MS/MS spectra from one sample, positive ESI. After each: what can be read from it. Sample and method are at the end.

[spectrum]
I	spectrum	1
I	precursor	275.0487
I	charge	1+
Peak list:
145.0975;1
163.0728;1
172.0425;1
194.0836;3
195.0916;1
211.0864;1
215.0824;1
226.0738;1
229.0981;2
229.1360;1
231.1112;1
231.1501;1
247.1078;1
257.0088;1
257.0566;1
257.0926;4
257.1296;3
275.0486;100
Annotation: The ion is C13H11N2O3S+. RT 179 s.

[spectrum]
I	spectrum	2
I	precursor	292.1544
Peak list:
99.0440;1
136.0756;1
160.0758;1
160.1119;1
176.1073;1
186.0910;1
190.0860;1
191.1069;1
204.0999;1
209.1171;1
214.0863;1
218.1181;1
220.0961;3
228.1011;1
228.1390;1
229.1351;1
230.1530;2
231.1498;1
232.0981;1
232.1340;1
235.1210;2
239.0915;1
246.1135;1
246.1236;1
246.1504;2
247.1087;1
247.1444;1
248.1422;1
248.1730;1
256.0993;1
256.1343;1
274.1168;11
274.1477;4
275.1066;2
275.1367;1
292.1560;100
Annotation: Best ion formula, uncertain: C16H22NO4+. RT 170 s.

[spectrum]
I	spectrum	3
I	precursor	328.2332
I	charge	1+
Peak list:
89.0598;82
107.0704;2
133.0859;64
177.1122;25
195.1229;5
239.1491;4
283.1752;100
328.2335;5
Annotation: [M+NH4]+ of C14H30O7; best candidate, uncertain: CCOCCOCCOCCOCCOCCOCCO. Class: Organooxygen compounds. (p = 0.63). RT 175 s.
Assigned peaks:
- 328.2335 precursor
- 283.1752 C12H27O7+ (C2H7N lost)
- 239.1491 C10H23O6+ (C4H11NO lost)
- 195.1229 C8H19O5+
- 177.1122 C8H17O4+
- 89.0598 C4H9O2+
Candidates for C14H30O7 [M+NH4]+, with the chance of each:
- 0.63 CCOCCOCCOCCOCCOCCOCCO
- 0.37 other

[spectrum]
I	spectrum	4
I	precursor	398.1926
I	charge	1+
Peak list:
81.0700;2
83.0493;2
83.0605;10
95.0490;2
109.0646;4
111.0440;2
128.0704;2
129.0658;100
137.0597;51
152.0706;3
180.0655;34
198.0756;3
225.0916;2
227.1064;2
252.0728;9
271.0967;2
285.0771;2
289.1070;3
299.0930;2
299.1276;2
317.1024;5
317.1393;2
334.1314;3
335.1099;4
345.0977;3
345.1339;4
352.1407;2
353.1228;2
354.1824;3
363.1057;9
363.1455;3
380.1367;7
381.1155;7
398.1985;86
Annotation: Formula candidates: C18H28N3O7+ (56% of fragment height). Top candidate: [M+H]+ of C18H27N3O7. Assuming C18H28N3O7+: assigned ions: 180.0655 C9H10NO3+, 137.0597 C8H9O2+, 129.0658 C5H9N2O2+, 83.0605 C4H7N2+. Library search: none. RT 166 s.

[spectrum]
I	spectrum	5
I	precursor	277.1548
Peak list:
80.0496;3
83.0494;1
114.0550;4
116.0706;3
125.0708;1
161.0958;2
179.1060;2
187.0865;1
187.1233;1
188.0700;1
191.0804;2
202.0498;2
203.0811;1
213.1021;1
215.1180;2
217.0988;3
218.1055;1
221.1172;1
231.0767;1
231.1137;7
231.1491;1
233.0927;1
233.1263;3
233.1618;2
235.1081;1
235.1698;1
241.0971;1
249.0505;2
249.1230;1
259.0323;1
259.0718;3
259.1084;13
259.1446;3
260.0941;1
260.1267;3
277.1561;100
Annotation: Best ion formula, uncertain: C15H21N2O3+. This ion alone may not settle the call. RT 161 s.

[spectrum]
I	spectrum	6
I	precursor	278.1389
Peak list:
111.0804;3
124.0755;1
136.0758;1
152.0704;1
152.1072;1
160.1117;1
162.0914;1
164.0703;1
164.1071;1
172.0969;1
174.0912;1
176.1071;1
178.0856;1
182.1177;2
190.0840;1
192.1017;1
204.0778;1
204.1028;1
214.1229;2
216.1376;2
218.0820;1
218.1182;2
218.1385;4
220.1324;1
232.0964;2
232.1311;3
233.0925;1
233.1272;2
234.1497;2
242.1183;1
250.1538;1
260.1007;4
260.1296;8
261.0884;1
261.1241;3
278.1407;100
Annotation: Neutral losses: CO2 to 234.1497, C2H6O to 232.0964, C2H4O2 to 218.1182, CH2O2 + H2O to 214.1229. By mass alone: 172.0969 C8H14NO3+, 164.1071 C10H14NO+, 160.1117 C11H14N+, 152.1072 C9H14NO+, 152.0704 C8H10NO2+, 136.0758 C8H10NO+, 124.0755 C7H10NO+, 111.0804 C7H11O+. Formula: undetermined. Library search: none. RT 166 s.

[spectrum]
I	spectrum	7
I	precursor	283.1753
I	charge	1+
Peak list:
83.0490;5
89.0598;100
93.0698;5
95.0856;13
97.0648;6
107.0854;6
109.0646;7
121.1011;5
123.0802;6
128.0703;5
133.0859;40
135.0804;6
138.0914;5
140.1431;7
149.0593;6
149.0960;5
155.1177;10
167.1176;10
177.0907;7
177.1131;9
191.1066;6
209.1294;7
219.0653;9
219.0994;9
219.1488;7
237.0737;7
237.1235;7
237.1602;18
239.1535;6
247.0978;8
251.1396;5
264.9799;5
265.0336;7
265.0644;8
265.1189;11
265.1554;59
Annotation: By mass alone: 167.1176 C9H15N2O+, 155.1177 C8H15N2O+, 140.1431 C9H18N+, 138.0914 C8H12NO+, 128.0703 C6H10NO2+, 89.0598 C4H9O2+, 83.0490 C5H7O+. Formula: undetermined. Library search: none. RT 179 s.

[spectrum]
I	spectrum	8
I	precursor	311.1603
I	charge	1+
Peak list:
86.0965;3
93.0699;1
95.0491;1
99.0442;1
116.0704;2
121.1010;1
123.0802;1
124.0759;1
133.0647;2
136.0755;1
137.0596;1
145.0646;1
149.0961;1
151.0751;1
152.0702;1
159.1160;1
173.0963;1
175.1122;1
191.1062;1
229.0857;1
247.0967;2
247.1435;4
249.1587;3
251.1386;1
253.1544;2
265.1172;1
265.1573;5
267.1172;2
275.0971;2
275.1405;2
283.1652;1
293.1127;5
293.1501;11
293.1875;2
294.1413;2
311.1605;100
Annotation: Best ion formula, uncertain: C15H23N2O5+. (p = 0.76). RT 172 s.
Assigned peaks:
- 311.1605 precursor
- 293.1501 C15H21N2O4+ (H2O lost)
- 283.1652 C14H23N2O4+ (CO lost)
- 253.1544 C13H21N2O3+ (C2H2O2 lost)
- 251.1386 C13H19N2O3+ (C2H4O2 lost)
- 247.1435 C14H19N2O2+ (CH2O2 + H2O lost)
- 247.0967 C14H15O4+ (CH8N2O lost)
- 229.0857 C14H13O3+ (CH10N2O2 lost)
- 191.1062 C12H15O2+
- 175.1122 C12H15O+
- 173.0963 C12H13O+
- 159.1160 C12H15+
- 152.0702 C8H10NO2+
- 151.0751 C9H11O2+
- 149.0961 C10H13O+
- 145.0646 C10H9O+
- 137.0596 C8H9O2+
- 136.0755 C8H10NO+
- 133.0647 C9H9O+
- 124.0759 C7H10NO+
- 116.0704 C5H10NO2+
- 99.0442 C5H7O2+
- 95.0491 C6H7O+
- 93.0699 C7H9+
- 86.0965 C5H12N+

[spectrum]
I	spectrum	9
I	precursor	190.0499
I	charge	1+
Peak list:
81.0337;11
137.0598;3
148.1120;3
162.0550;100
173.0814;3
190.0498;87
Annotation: [M+H]+ of C10H7NO3; best candidate, uncertain: Kynurenic acid, O=C(O)c1cc(=O)c2ccccc2[nH]1. (p = 0.61). RT 179 s.
Assigned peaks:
- 190.0498 precursor
- 162.0550 C9H8NO2+ (CO lost)
- 81.0337 C5H5O+
Candidates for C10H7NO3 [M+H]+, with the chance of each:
- 0.61 Kynurenic acid, O=C(O)c1cc(=O)c2ccccc2[nH]1
- 0.06 8-hydroxy-2-quinolinecarboxylic acid, O=C(O)c1ccc2cccc(O)c2n1
- 0.33 other

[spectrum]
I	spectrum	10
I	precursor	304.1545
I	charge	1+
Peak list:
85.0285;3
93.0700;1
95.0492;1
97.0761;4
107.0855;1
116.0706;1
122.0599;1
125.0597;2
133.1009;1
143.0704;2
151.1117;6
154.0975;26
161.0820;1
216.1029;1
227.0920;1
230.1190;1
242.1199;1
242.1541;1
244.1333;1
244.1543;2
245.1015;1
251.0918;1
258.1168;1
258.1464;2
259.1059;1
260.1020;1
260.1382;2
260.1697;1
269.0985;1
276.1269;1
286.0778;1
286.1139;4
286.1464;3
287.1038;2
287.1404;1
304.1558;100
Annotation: By mass alone: 154.0975 C7H12N3O+, 151.1117 C10H15O+, 143.0704 C7H11O3+, 125.0597 C7H9O2+, 97.0761 C5H9N2+, 85.0285 C4H5O2+. Formula: undetermined. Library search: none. RT 172 s.

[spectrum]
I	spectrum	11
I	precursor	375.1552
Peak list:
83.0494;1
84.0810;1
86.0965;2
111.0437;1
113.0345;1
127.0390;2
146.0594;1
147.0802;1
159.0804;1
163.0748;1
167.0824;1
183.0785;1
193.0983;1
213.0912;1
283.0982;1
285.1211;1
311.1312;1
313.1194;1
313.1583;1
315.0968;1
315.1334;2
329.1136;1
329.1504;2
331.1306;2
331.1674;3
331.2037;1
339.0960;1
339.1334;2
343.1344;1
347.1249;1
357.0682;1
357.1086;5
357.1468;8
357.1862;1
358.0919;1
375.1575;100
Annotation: Neutral losses: 2 H2O to 339.1334, CH2O2 to 329.1504, C2H6O to 329.1136, C2H4O2 to 315.1334. By mass alone: 127.0390 C6H7O3+, 113.0345 C4H5N2O2+, 111.0437 C6H7O2+, 86.0965 C5H12N+, 84.0810 C5H10N+, 83.0494 C5H7O+. Formula: undetermined. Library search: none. RT 175 s.

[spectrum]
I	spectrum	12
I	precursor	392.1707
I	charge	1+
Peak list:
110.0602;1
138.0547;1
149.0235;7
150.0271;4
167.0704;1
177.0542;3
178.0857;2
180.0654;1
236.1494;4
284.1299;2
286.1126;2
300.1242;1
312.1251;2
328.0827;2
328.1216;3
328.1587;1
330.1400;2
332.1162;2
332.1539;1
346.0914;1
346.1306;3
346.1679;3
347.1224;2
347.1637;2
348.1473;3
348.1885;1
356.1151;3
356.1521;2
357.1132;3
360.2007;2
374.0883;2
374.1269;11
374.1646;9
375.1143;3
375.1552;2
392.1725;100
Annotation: By mass alone: 167.0704 C9H11O3+, 138.0547 C7H8NO2+, 110.0602 C6H8NO+. Formula: undetermined. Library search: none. RT 169 s.

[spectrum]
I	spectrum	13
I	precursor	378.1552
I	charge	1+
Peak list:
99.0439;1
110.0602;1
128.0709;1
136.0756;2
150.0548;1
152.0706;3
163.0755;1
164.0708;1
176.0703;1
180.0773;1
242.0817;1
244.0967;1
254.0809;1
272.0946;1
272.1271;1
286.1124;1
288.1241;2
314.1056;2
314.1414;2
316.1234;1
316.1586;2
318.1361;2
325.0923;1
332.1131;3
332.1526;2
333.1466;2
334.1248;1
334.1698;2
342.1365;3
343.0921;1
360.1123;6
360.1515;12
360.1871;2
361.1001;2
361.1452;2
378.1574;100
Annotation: Neutral losses: C2H6O to 332.1131. By mass alone: 152.0706 C8H10NO2+, 136.0756 C8H10NO+, 128.0709 C6H10NO2+, 110.0602 C6H8NO+, 99.0439 C5H7O2+. Formula: undetermined. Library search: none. RT 162 s.

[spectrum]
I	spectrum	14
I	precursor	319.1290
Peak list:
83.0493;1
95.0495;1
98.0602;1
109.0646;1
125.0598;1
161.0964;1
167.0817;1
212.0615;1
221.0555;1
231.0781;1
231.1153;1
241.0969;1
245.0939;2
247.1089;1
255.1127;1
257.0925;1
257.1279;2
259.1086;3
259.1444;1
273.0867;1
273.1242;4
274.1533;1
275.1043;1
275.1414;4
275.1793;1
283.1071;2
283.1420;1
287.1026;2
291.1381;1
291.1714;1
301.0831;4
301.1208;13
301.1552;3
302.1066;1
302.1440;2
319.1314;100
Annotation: Neutral losses: CH4O to 287.1026, 2 H2O to 283.1071, CH2O2 to 273.1242, C2H4O2 to 259.1086. By mass alone: 167.0817 C8H11N2O2+, 125.0598 C7H9O2+, 109.0646 C7H9O+, 98.0602 C5H8NO+, 95.0495 C6H7O+, 83.0493 C5H7O+. Formula: undetermined. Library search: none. RT 165 s.

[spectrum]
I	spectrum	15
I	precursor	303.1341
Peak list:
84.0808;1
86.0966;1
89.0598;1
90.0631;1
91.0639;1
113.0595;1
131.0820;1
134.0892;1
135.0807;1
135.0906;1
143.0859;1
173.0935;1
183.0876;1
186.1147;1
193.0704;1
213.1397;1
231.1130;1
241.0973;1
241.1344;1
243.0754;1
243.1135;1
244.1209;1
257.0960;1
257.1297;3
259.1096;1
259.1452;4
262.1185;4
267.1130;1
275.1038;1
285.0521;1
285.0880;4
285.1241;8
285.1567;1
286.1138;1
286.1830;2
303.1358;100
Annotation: Neutral losses: H2O to 285.1241, CO2 to 259.1452, C2H4O2 to 243.1135. By mass alone: 143.0859 C11H11+, 131.0820 C5H11N2O2+, 113.0595 C6H9O2+, 89.0598 C4H9O2+, 86.0966 C5H12N+, 84.0808 C5H10N+. Formula: undetermined. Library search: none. RT 173 s.

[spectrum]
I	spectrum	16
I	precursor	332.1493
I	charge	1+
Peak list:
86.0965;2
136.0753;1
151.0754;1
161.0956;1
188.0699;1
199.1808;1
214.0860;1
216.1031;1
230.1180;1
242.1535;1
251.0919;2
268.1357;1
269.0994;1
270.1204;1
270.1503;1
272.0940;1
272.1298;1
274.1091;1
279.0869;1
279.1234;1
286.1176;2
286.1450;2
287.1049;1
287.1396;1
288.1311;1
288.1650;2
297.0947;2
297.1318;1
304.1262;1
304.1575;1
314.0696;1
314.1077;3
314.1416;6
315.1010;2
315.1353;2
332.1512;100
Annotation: Best ion formula, uncertain: C18H22NO5+. RT 171 s.

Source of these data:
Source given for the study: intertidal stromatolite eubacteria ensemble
Mass spectrometer: Q Exactive
Setting: stromatolite barrage pool
Material: pool water (dissolved organic matter)
Site: S4
Extract: methanol (100%)
Method: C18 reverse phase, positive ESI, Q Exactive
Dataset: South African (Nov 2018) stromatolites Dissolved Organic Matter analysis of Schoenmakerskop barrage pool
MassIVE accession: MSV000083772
